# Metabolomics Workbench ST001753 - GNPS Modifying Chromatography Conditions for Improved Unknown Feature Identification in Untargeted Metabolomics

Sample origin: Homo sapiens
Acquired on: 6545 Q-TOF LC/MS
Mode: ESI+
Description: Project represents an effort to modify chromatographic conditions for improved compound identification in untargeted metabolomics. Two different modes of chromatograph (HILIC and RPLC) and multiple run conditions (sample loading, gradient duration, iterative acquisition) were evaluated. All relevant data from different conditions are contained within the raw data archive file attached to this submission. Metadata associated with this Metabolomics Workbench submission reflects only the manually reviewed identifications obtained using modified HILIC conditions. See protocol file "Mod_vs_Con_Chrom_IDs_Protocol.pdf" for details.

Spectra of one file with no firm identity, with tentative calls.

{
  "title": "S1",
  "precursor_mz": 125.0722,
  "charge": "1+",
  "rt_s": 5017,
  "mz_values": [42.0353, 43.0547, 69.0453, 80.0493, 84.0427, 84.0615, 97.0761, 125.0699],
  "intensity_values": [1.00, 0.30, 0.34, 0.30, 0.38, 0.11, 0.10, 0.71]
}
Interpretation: Small ions: 97.0761 C5H9N2+, 80.0493 C5H6N+, 69.0453 C3H5N2+, 43.0547 C3H7+.

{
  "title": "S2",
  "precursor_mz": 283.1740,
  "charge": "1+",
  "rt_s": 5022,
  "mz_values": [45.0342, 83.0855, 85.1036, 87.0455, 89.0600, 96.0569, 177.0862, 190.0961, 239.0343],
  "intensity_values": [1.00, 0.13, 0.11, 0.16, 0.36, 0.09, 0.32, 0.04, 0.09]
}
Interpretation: [M+H]+ of C12H26O7; best candidate, uncertain: Hexaethylene glycol, OCCOCCOCCOCCOCCOCCO. The call may need more than this one scan. Estimated probability 0.65.
Structure candidates for C12H26O7 [M+H]+, most likely first: Hexaethylene glycol, OCCOCCOCCOCCOCCOCCO: 65%; not listed: 35%
Peak assignments: 45.0342: C2H5O+; 83.0855: C6H11+; 89.0600: C4H9O2+

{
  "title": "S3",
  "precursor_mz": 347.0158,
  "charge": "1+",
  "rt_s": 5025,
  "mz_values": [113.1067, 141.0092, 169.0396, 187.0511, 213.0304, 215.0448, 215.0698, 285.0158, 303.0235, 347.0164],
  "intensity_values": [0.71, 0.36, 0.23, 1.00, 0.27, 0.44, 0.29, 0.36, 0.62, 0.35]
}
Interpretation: Small ions: 113.1067 C6H13N2+.

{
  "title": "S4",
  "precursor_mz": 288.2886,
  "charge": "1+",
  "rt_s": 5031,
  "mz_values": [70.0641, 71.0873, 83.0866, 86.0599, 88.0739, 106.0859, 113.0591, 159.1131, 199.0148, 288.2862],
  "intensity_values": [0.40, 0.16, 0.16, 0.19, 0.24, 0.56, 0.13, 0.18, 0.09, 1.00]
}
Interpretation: Small ions: 106.0859 C4H12NO2+, 86.0599 C4H8NO+, 70.0641 C4H8N+.

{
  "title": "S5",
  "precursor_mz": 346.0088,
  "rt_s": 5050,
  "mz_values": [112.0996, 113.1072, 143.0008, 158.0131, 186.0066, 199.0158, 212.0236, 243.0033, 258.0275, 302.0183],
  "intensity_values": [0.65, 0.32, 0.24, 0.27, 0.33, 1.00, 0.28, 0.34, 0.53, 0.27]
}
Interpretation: Losses from the precursor: CO2 to 302.0183. Small ions: 113.1072 C6H13N2+.

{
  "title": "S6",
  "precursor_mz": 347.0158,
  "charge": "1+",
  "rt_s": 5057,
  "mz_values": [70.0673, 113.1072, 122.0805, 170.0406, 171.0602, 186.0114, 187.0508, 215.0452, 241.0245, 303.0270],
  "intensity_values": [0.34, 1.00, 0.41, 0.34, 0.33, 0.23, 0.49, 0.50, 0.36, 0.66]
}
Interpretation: Losses from the precursor: CO2 to 303.0270. Small ions: 122.0805 C4H12NO3+, 113.1072 C6H13N2+.

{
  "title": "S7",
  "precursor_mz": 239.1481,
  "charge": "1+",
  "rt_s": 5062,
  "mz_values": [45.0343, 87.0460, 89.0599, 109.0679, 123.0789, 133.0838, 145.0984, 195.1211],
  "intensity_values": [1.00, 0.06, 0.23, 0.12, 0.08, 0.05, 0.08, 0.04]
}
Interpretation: [M+H]+ of C10H22O6; best candidate, uncertain: pentaethylene glycol, OCCOCCOCCOCCOCCO. Estimated probability 0.64.
Structure candidates for C10H22O6 [M+H]+, most likely first: pentaethylene glycol, OCCOCCOCCOCCOCCO: 64%; not listed: 36%
Peak assignments: 45.0343: C2H5O+; 89.0599: C4H9O2+; 195.1211: C8H19O5+ (C2H4O lost)

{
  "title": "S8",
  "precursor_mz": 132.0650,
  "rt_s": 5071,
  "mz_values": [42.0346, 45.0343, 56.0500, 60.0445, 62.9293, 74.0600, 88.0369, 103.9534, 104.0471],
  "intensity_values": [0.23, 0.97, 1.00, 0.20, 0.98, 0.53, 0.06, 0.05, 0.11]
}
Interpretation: C5H10NO3+; most likely C5H9NO3 as [M+H]+. No structure assigned. Estimated probability 0.88.
Structure candidates for C5H9NO3 [M+H]+, most likely first: 3-(2-hydroxyethyl)-1,3-oxazolidin-5-one, O=C1CN(CCO)CO1: 6%; 2-(1,3-oxazolidin-3-yl)acetic acid, O=C(O)CN1CCOC1: 6%; not listed: 88%
Peak assignments: 42.0346: C2H4N+ (C3H6O3 lost); 45.0343: C2H5O+ (C3H5NO2 lost); 56.0500: C3H6N+ (C2H4O3 lost); 60.0445: C2H6NO+ (C3H4O2 lost); 74.0600: C3H8NO+ (C2H2O2 lost)
